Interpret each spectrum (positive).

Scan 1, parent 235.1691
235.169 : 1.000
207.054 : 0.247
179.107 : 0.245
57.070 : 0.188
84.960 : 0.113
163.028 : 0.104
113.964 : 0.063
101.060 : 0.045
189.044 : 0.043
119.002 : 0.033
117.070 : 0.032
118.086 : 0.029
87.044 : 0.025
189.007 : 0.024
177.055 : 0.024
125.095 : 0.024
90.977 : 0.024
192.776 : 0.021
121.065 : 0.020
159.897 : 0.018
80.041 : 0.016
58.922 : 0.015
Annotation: Ion formula C15H23O2+; adduct and structure open. It comes off at 0.4 min.

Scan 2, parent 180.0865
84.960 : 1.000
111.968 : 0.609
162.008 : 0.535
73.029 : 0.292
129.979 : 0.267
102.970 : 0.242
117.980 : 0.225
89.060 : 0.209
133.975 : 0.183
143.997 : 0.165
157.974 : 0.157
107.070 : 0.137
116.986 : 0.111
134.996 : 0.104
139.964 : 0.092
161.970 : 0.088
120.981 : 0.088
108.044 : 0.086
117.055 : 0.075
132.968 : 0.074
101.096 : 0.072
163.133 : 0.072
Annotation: Ion formula C6H14NO5+; adduct and structure open. This ion alone may not settle the call. Some main peaks are unassigned, so the spectrum may be mixed. It comes off at 0.4 min.

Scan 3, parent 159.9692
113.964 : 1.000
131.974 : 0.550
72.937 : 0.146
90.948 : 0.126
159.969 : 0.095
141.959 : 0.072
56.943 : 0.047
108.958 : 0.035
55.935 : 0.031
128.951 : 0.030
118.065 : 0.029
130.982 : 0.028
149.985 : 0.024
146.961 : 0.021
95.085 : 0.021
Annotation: Likely inorganic or metal-containing ion. Confidence 0.80. It comes off at 0.4 min.

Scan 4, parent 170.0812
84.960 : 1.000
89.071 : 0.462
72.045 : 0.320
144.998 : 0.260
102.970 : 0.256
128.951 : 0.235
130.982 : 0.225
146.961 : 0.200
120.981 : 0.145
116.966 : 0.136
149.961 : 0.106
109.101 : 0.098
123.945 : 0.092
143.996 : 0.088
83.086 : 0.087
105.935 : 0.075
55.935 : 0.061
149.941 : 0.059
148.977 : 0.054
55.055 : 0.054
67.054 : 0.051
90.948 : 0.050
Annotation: Tentative composition C8H12NO3+. Some main peaks are unassigned, so the spectrum may be mixed. It comes off at 0.4 min.

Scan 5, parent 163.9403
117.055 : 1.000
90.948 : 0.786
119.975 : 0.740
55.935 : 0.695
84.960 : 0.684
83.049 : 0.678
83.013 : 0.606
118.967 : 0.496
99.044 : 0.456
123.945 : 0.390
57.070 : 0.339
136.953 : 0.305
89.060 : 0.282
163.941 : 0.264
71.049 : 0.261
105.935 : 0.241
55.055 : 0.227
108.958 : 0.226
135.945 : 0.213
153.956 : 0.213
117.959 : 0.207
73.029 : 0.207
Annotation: Likely iron adduct ion: FeC2H4O5+. Confidence 0.93. It comes off at 0.4 min.

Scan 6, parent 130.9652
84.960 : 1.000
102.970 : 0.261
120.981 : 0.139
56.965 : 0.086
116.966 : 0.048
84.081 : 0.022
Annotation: Likely inorganic or metal-containing ion. Confidence 0.80. It comes off at 0.4 min.

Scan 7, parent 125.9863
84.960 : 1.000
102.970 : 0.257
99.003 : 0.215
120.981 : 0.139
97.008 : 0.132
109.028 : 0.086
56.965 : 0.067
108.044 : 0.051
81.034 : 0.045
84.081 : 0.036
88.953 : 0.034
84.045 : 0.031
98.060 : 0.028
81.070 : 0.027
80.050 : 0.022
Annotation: Likely inorganic or metal-containing ion. Confidence 0.80. It comes off at 0.4 min.

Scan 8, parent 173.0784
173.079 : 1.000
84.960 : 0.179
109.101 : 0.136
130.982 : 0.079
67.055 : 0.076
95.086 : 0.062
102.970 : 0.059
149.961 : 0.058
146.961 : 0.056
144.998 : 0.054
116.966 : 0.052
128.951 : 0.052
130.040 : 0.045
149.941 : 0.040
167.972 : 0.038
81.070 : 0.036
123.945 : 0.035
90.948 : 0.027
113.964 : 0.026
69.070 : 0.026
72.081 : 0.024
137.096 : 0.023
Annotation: Ion formula C6H14NaO4+; adduct and structure open. This ion alone may not settle the call. It comes off at 0.5 min.
